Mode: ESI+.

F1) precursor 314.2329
MAJOR, > 15 %: 296.2952, 296.2596, 279.2323, 269.1949, 261.2216, 155.1433 [C10H19O+], 121.1013 [C9H13+], 109.1013 [C8H13+], 95.0856 [C7H11+], 81.0701 [C6H9+]
Interpretation: Ion formula C17H32NO4+; adduct and structure open. Retention 595 s.

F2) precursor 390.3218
MAJOR, > 15 %: 373.1978, 355.1906, 121.1016 [C9H13+], 109.1013 [C8H13+], 107.0857 [C8H11+], 97.0649 [C6H9O+], 95.0857 [C7H11+], 93.0700 [C7H9+], 83.0494 [C5H7O+], 81.0701 [C6H9+]
Interpretation: Best ion formula, uncertain: C21H44NO5+. This scan alone may not settle the call. Retention 584 s.

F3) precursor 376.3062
MAJOR, > 15 %: 191.1796 [C14H23+], 151.0967 [C6H15O4+], 135.1169 [C10H15+], 121.1013 [C9H13+], 109.1013 [C8H13+], 107.0856 [C8H11+], 95.0856 [C7H11+], 89.0598, 83.0858 [C6H11+]
MINOR, ≤ 15 %: 153.1275 [C10H17O+]
Interpretation: C20H42NO5+; most likely C20H38O5 as [M+NH4]+. No structure assigned. Retention 590 s.

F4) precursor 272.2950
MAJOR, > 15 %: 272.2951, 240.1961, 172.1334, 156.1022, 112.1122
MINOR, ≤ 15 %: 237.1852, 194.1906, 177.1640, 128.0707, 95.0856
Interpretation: Ion formula C17H38NO+; adduct and structure open. This scan alone may not settle the call. Much of the strong signal is not assigned to this ion. Retention 583 s.

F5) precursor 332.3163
MAJOR, > 15 %: 332.3163 [C19H42NO3+ precursor], 284.2951 [C18H38NO+ (loss of CH4O2)], 191.1796, 153.1276 [C10H17O+], 135.1170 [C10H15+], 121.1013 [C9H13+], 109.1013 [C8H13+], 107.0856 [C8H11+], 95.0856 [C7H11+], 83.0858 [C6H11+]
Interpretation: Best ion formula, uncertain: C19H42NO3+. This scan alone may not settle the call. Retention 587 s.

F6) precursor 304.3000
MAJOR, > 15 %: 304.3002 [C21H38N+ precursor], 212.2375 [C14H30N+ (loss of C7H8)], 91.0543 [C7H7+]
Interpretation: [M]+ of C21H38N: Benzododecinium, CCCCCCCCCCCC[N+](C)(C)Cc1ccccc1, or an isomer much like it. Retention 594 s.
Structure candidates for C21H38N [M]+, most likely first: 97% Benzododecinium, CCCCCCCCCCCC[N+](C)(C)Cc1ccccc1; 3% something else

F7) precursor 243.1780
MAJOR, > 15 %: 243.1779 [C14H27OS+ precursor]
MINOR, ≤ 15 %: 137.1326 [C10H17+], 123.1169 [C9H15+], 111.1169 [C8H15+], 109.1013 [C8H13+], 97.1013 [C7H13+], 95.0856 [C7H11+], 83.0857 [C6H11+], 81.0701 [C6H9+], 77.0059 [C2H5OS+]
Interpretation: C14H27OS+; most likely C14H26OS as [M+H]+. No structure assigned. Retention 592 s.

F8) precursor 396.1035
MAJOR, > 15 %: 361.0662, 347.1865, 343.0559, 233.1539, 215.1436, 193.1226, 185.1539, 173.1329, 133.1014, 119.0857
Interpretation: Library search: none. Candidate ion formulas, none certain: C19H23ClNO4S+ (score 0.15, explains 96%). Mass differences fit H2O + NH3 to 361.0662. Small ions: 173.1329 C13H17+, 133.1014 C10H13+, 119.0857 C9H11+. Retention 588 s.

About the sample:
Source given for the study: environmental samples
MS platform: Q Exactive
Study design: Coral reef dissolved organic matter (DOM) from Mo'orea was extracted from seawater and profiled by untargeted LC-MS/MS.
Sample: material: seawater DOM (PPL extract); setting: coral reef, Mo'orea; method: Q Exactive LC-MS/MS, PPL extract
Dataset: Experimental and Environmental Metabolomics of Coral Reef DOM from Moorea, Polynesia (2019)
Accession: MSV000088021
